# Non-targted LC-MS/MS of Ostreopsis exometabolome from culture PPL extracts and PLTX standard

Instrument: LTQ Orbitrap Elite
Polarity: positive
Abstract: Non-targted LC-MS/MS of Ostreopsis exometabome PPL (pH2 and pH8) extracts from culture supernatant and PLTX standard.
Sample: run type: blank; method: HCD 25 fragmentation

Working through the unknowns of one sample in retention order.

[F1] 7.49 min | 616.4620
59.049	51	C3H7O+
86.032	4
115.075	13	C6H11O2+
117.091	100	C6H13O2+
149.997	6
175.132	37	C9H19O3+
219.115	5
230.936	5
233.173	22	C12H25O4+
336.130	5
381.438	5
416.231	12
416.733	25
436.737	4
560.056	4
Call: [M+NH4]+ of C30H62O11, probably PPG (10), CC(O)COC(C)COC(C)COC(C)COC(C)COC(C)COC(C)COC(C)COC(C)COC(C)CO. Class: Organooxygen compounds.
Ranked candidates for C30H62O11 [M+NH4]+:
0.77 PPG (10), CC(O)COC(C)COC(C)COC(C)COC(C)COC(C)COC(C)COC(C)COC(C)COC(C)CO
0.06 CC(O)COC(C)COC(C)COC(C)COC(C)COCC(C)OCC(C)OCC(C)OCC(C)OCC(C)O
0.17 something else

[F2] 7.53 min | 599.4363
175.133	26	C9H19O3+
233.174	100	C12H25O4+
234.178	14
251.185	13	C12H27O5+
291.216	58	C15H31O5+
292.220	12
309.227	27	C15H33O6+
349.258	38	C18H37O6+
350.263	12
367.269	25	C18H39O7+
368.272	10
407.299	20	C21H43O7+ loss of C9H20O4
425.311	27	C21H45O8+ loss of C9H18O3
426.309	9
483.354	13	C24H51O9+ loss of C6H12O2
541.392	17	C27H57O10+ loss of C3H6O
561.360	13
562.364	8
581.332	7
581.465	9
582.305	9
583.284	11
Call: [M+H]+ of C30H62O11; best candidate, uncertain: PPG (10), CC(O)COC(C)COC(C)COC(C)COC(C)COC(C)COC(C)COC(C)COC(C)COC(C)CO. Class: Organooxygen compounds.
Ranked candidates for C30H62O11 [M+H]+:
0.65 PPG (10), CC(O)COC(C)COC(C)COC(C)COC(C)COC(C)COC(C)COC(C)COC(C)COC(C)CO
0.35 something else

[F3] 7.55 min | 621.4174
331.209	1	C15H32NaO6+
389.250	1	C18H38NaO7+
447.293	1	C21H44NaO8+ loss of C9H18O3
487.326	1
505.333	1	C24H50NaO9+ loss of C6H12O2
563.376	3
621.417	100	precursor
Call: [M+Na]+ of C30H62O11, probably PPG (10), CC(O)COC(C)COC(C)COC(C)COC(C)COC(C)COC(C)COC(C)COC(C)COC(C)CO.
Ranked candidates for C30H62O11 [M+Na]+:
0.73 PPG (10), CC(O)COC(C)COC(C)COC(C)COC(C)COC(C)COC(C)COC(C)COC(C)COC(C)CO
0.05 CC(O)COC(C)COC(C)COC(C)COC(C)COCC(C)OCC(C)OCC(C)OCC(C)OCC(C)O
0.22 something else

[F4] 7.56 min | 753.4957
69.034	1	C4H5O+
155.070	1	C8H11O3+
266.285	1	C18H36N+
751.478	1
753.496	100	precursor
Call: Best ion formula, uncertain: C44H70N2O6P+.

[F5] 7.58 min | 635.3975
89.059	1	C4H9O2+
123.080	1	C8H11O+
133.086	1	C6H13O3+
151.076	1	C9H11O2+
184.074	1
266.286	1
563.377	5
564.380	1
633.389	1
635.398	100	precursor
Call: Likely formula C30H60O12 ([M+Na]+, ion C30H60NaO12+). Another ion of the same compound would help confirm this.

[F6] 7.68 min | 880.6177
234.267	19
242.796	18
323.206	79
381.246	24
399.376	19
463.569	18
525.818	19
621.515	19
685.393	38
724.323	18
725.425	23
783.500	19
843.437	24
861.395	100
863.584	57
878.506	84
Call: Ion formula C42H90NO17+; adduct and structure open. A better scan would help confirm this. Some main peaks are unassigned, so the spectrum may be mixed.

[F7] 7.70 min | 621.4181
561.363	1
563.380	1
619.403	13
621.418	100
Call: Best ion formula, uncertain: C30H62NaO11+. A better scan would help confirm this.

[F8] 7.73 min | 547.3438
429.283	1
447.295	1
487.324	15	C24H48NaO8+ loss of C2H4O2
488.328	1
547.344	100	precursor
Call: Best ion formula, uncertain: C26H52NaO10+.
Ranked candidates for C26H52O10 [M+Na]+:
0.13 CC(=O)OC(C)COC(C)COC(C)COC(C)COC(C)COC(C)COC(C)COC(C)CO (in silico)
0.03 CC(=O)OCC(C)OCC(C)OCC(C)OCC(C)OCC(C)OCC(C)OCC(C)OCC(C)O (in silico)
0.84 something else

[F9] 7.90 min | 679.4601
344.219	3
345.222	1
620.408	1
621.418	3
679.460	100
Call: [M+Na]+ of C33H68O12, probably PPG (11), CC(O)COC(C)COC(C)COC(C)COC(C)COC(C)COC(C)COC(C)COC(C)COC(C)COC(C)CO. Class: Organooxygen compounds. Another ion of the same compound would help confirm this.

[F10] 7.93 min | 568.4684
166.159	2
183.185	5	C11H23N2+
184.169	13	C11H22NO+
332.295	2
348.301	6	C21H38N3O+
349.285	38	C21H37N2O2+
349.322	23	C22H41N2O+
350.305	25	C22H40NO2+
351.308	5
366.348	9	C22H44N3O+
367.295	16	C21H39N2O3+
367.333	17	C22H43N2O2+
368.273	5
368.315	10	C22H42NO3+
369.318	3
384.359	3
532.447	33	C32H58N3O3+ loss of 2 H2O
533.450	12
550.458	88	C32H60N3O4+ loss of H2O
551.454	46
552.451	11	C32H60N2O5+•
568.468	100	precursor
Call: Best ion formula, uncertain: C32H62N3O5+.

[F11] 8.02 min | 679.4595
447.292	1	C21H44NaO8+
505.335	1	C24H50NaO9+ loss of C9H18O3
563.376	1	C27H56NaO10+ loss of C6H12O2
621.417	2
679.459	100	precursor
Call: [M+Na]+ of C33H68O12, probably PPG (11), CC(O)COC(C)COC(C)COC(C)COC(C)COC(C)COC(C)COC(C)COC(C)COC(C)COC(C)CO. Another ion of the same compound would help confirm this.

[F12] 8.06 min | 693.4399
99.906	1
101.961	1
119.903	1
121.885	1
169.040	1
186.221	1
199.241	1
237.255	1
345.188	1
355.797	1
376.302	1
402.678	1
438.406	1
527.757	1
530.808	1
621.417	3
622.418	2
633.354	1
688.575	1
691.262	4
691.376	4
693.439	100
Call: Ion formula C33H66NaO13+; adduct and structure open. Another ion of the same compound would help confirm this.

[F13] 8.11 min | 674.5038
59.049	48	C3H7O+
63.968	3
75.030	3
76.928	3
99.080	6	C6H11O+
115.075	12	C6H11O2+
117.091	100	C6H13O2+
123.080	3
127.892	2
144.993	3
157.121	3
175.133	42	C9H19O3+
233.174	18	C12H25O4+
278.921	3
291.218	4
391.093	3
489.381	3
497.005	3
549.860	3
572.268	3
642.131	3
672.381	8
Call: [M+NH4]+ of C33H68O12, probably PPG (11), CC(O)COC(C)COC(C)COC(C)COC(C)COC(C)COC(C)COC(C)COC(C)COC(C)COC(C)CO. Class: Organooxygen compounds.
Ranked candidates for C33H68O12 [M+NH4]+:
0.90 PPG (11), CC(O)COC(C)COC(C)COC(C)COC(C)COC(C)COC(C)COC(C)COC(C)COC(C)COC(C)CO
0.10 something else

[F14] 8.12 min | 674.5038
186.929	3
219.145	4
233.176	8	C12H25O4+
234.825	4
246.309	4
291.218	8
303.841	3
349.257	12	C18H37O6+
367.269	4	C18H39O7+
407.301	9
425.312	4	C21H45O8+
641.334	6
643.322	4
655.327	18
657.477	100	C33H69O12+ loss of NH3
Call: [M+NH4]+ of C33H68O12, probably PPG (11), CC(O)COC(C)COC(C)COC(C)COC(C)COC(C)COC(C)COC(C)COC(C)COC(C)COC(C)CO. Class: Organooxygen compounds. A better scan would help confirm this.
Ranked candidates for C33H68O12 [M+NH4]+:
0.88 PPG (11), CC(O)COC(C)COC(C)COC(C)COC(C)COC(C)COC(C)COC(C)COC(C)COC(C)COC(C)CO
0.12 something else

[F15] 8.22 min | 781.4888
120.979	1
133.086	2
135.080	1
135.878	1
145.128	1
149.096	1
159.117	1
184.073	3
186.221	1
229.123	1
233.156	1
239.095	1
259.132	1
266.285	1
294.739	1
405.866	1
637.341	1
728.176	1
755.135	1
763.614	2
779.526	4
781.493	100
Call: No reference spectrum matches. Formula: undetermined. Fragments with one fitting formula: 159.117 C12H15+, 149.096 C10H13O+, 135.080 C9H11O+, 133.086 C6H13O3+. Often a marker: 133.086 (polyethylene glycol unit); isomers are possible.

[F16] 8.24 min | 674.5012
51.069	5
59.049	48	C3H7O+
72.103	7
83.049	7	C5H7O+
97.111	7
99.080	8	C6H11O+
101.096	12	C6H13O+
115.075	47	C6H11O2+
117.091	100	C6H13O2+
133.085	12	C6H13O3+
175.133	53	C9H19O3+
184.073	16	C9H12O4+•
198.868	7
212.912	8
233.174	21	C12H25O4+
233.927	7
251.966	6
301.970	7
322.382	6
548.870	7
672.378	28
Call: [M+NH4]+ of C33H68O12, probably PPG (11), CC(O)COC(C)COC(C)COC(C)COC(C)COC(C)COC(C)COC(C)COC(C)COC(C)COC(C)CO. Class: Organooxygen compounds. A better scan would help confirm this.
Ranked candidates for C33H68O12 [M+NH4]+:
0.75 PPG (11), CC(O)COC(C)COC(C)COC(C)COC(C)COC(C)COC(C)COC(C)COC(C)COC(C)COC(C)CO
0.25 something else

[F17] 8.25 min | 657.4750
59.050	37	C3H7O+
78.020	6
96.966	7
97.065	6	C6H9O+
99.080	30	C6H11O+
104.936	7
115.076	14	C6H11O2+
117.091	61	C6H13O2+
126.957	6
155.107	12	C9H15O2+
157.123	16	C9H17O2+
173.856	7
175.134	12
182.157	6
185.024	7
224.076	6
233.176	6
346.866	6
414.208	9
480.001	9
578.869	6
655.386	100
Call: Best ion formula, uncertain: C33H69O12+. A better scan would help confirm this.

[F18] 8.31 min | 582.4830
166.159	7	C11H20N+
184.169	49	C11H22NO+
185.173	6
198.149	12	C11H20NO2+
201.196	16	C11H25N2O+
349.321	13	C22H41N2O+
350.304	62	C22H40NO2+
351.308	16
363.300	83	C22H39N2O2+
364.307	18	C19H42NO5+
366.347	17	C22H44N3O+
367.330	48	C22H43N2O2+
368.313	44
369.317	11
381.310	52	C22H41N2O3+
382.290	20
384.358	19	C22H46N3O2+ loss of C11H18O3
546.462	9	C33H60N3O3+ loss of 2 H2O
564.473	59	C33H62N3O4+ loss of H2O
565.464	42
566.464	13	C33H62N2O5+•
582.483	100	precursor
Call: Best ion formula, uncertain: C33H64N3O5+.

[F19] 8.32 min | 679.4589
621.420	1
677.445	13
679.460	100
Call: Best ion formula, uncertain: C33H68NaO12+. Another ion of the same compound would help confirm this.

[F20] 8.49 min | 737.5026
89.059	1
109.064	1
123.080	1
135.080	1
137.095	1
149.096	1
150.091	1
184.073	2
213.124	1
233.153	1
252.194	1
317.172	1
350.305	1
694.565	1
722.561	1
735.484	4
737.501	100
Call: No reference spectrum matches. Formula: undetermined. Fragments with one fitting formula: 150.091 C9H12NO+, 89.059 C4H9O2+. Often a marker: 89.059 (polyethylene glycol unit); isomers are possible.

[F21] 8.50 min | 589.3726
203.106	3
209.117	8	C12H17O3+
221.117	6	C13H17O3+
249.185	4	C16H25O2+
259.169	3
277.180	58	C17H25O3+
278.183	20
295.190	100	C17H27O4+
296.193	34
297.196	3
571.320	3
Call: Best ion formula, uncertain: C34H53O8+.

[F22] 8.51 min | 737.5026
563.378	1	C27H56NaO10+ loss of C9H18O3
679.460	2
694.572	1
737.502	100	precursor
Call: [M+Na]+ of C36H74O13, probably PPG (12), CC(O)COC(C)COC(C)COC(C)COC(C)COC(C)COC(C)COC(C)COC(C)COC(C)COC(C)COC(C)CO. Class: Organooxygen compounds. Another ion of the same compound would help confirm this.
